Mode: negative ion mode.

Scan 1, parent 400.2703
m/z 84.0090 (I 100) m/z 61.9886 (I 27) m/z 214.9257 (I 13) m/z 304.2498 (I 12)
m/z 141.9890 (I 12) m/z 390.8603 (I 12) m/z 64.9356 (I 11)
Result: Ion formula probably C21H38NO6-. (p = 0.76). Retention time: 786 s. Collision energy 30.
Assigned peaks: 84.0090 C3H2NO2-; 304.2498 C16H34NO4- (C5H4O2 lost)

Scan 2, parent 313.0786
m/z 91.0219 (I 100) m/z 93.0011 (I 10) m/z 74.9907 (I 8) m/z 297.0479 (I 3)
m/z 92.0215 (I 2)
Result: Formula candidates: C11H21O6S2- (score 0.82, explains 86%); C14H18ClN2O2S- (score 0.18, explains 78%). Top candidate: [M-H]- of C11H22O6S2. If C11H21O6S2-: assigned ions: 93.0011 C2H5O2S-, 91.0219 C3H7OS-, 74.9907 C2H3OS-. Retention time: 786 s. Collision energy 30.

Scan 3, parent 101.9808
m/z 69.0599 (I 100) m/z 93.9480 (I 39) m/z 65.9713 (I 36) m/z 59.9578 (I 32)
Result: Likely inorganic or metal-containing ion. (p = 0.65). Retention time: 789 s. Collision energy 30.

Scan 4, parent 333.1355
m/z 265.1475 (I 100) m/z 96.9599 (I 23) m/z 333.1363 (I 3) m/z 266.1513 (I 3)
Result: [M-H+HCOONa]- of C12H26O4S; a weak lead is Dodecyl sulfate, CCCCCCCCCCCCOS(=O)(=O)O or something close to it. Class: Organic sulfuric acids and derivatives. Another ion of the same compound would help confirm this. (p = 0.65). Retention time: 792 s. Collision energy 30.
Assigned peaks: 96.9599 HO4S-; 265.1475 C12H25O4S- (CHNaO2 lost); 333.1363 C13H26NaO6S- (precursor)

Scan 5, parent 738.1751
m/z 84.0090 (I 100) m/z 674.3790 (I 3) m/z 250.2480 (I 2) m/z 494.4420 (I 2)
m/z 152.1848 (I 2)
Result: Formula candidates: C28H36NO22- (score 0.36, explains 52%); C39H33NO12P- (score 0.24, explains 52%); C46H28NO9- (score 0.15, explains 52%). Retention time: 809 s. Collision energy 30.

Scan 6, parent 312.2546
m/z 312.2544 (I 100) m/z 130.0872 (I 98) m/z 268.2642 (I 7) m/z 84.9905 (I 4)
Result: [M-H]- of C18H35NO3; probably 2-(dodecanoylamino)-4-methylpentanoic acid, CCCCCCCCCCCC(=O)NC(CC(C)C)C(=O)O or a near isomer. Class: Carboxylic acids and derivatives. (p = 0.72). Retention time: 825 s. Collision energy 30.
Assigned peaks: 130.0872 C6H12NO2-; 268.2642 C17H34NO- (CO2 lost); 312.2544 C18H34NO3- (precursor)
Chance of each structure for C18H35NO3 [M-H]-: 2-(dodecanoylamino)-4-methylpentanoic acid, CCCCCCCCCCCC(=O)NC(CC(C)C)C(=O)O 0.49; 6-(dodecanoylamino)hexanoic acid, CCCCCCCCCCCC(=O)NCCCCCC(=O)O 0.16; 2-(dodecanoylamino)-3-methylpentanoic acid, CCCCCCCCCCCC(=O)NC(C(=O)O)C(C)CC 0.07; 2-(dodecanoylamino)hexanoic acid, CCCCCCCCCCCC(=O)NC(CCCC)C(=O)O 0.04; something else 0.24

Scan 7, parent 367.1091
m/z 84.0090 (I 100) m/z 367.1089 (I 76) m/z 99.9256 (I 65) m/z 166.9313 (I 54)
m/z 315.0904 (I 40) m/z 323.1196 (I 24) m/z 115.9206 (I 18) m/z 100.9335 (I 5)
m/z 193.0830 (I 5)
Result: Losses from the precursor: CO2 to 323.1196. Retention time: 828 s. Collision energy 30.

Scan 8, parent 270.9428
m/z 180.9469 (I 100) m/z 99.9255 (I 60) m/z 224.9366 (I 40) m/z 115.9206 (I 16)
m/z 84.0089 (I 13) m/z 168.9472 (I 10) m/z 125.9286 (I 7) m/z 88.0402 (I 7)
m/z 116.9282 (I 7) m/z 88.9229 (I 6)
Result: Likely inorganic or metal-containing ion. (p = 0.80). Retention time: 828 s. Collision energy 30.

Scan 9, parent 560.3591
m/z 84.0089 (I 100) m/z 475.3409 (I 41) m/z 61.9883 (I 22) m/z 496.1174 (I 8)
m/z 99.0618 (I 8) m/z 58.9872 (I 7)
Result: Formula candidates: C32H50NO7- (score 0.87, explains 72%). If C32H50NO7-: assigned ions: 475.3409 C29H47O5-, 84.0089 C3H2NO2-. Retention time: 834 s. Collision energy 30.

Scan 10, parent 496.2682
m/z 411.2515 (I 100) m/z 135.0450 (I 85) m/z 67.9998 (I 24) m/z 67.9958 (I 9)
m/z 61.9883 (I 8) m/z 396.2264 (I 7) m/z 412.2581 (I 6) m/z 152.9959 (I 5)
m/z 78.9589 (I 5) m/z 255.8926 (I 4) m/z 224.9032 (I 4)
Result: Formula candidates: C22H43NO9P- (score 0.85, explains 66%). Top candidate: [M-H]- of C22H44NO9P. If C22H43NO9P-: fragment formulas: 411.2515 C19H40O7P-, 152.9959 C3H6O5P-, 135.0450 C8H7O2-, 78.9589 O3P-. Retention time: 839 s. Collision energy 30.

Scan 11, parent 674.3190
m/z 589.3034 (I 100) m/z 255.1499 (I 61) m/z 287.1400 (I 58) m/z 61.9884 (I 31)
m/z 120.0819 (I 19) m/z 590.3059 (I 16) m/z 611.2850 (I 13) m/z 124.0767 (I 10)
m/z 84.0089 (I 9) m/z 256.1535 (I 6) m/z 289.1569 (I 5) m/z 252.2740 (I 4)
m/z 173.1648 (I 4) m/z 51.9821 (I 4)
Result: No annotation. Retention time: 868 s. Collision energy 30.

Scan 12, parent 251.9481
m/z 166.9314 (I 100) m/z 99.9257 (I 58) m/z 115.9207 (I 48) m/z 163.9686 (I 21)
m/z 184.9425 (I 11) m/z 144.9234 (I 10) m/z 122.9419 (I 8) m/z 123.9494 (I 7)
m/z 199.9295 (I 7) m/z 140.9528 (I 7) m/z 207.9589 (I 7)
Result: Likely inorganic or metal-containing ion. (p = 0.80). Retention time: 876 s. Collision energy 30.

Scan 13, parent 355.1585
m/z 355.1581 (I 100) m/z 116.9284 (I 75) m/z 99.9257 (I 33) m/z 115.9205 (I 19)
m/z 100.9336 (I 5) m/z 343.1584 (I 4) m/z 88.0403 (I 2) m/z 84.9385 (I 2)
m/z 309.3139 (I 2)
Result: Probably not a sample metabolite as such: iron adduct ion, FeC17H31O4-. (p = 0.54). Retention time: 915 s. Collision energy 30.

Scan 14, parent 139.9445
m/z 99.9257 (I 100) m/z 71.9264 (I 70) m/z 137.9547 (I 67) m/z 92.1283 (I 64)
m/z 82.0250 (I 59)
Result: Likely inorganic or metal-containing ion. (p = 0.65). Retention time: 1031 s. Collision energy 30.

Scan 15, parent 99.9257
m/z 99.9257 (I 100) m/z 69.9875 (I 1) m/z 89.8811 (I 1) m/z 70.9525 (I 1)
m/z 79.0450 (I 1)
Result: Likely inorganic or metal-containing ion. (p = 0.65). Retention time: 1050 s. Collision energy 30.

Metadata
Acquired on: Thermo Scientific Q Exactive Plus
